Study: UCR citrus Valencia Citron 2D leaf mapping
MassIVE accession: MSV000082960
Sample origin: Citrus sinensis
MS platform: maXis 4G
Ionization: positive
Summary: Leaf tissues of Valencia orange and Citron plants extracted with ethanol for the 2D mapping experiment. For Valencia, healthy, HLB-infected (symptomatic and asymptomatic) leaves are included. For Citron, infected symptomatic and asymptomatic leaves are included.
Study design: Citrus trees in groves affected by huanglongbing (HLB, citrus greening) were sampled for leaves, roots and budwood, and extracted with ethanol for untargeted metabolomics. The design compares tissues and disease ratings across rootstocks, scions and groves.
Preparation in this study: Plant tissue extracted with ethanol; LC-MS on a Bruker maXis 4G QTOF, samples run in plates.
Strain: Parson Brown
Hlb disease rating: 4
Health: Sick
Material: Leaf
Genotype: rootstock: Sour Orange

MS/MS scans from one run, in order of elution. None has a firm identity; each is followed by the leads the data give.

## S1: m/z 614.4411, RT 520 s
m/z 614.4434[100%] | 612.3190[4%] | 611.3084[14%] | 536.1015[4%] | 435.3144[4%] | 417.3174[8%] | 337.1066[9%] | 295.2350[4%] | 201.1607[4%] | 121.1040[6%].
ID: Tentative composition C37H60NO6+.

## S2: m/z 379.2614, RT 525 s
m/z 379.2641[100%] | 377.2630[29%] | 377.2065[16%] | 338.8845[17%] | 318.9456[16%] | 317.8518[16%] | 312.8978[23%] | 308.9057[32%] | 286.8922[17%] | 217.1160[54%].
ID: No confident match or formula.

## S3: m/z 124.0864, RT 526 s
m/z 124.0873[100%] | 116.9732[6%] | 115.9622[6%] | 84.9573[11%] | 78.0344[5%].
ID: Tentative composition C6H10N3+. This scan alone may not settle the call.
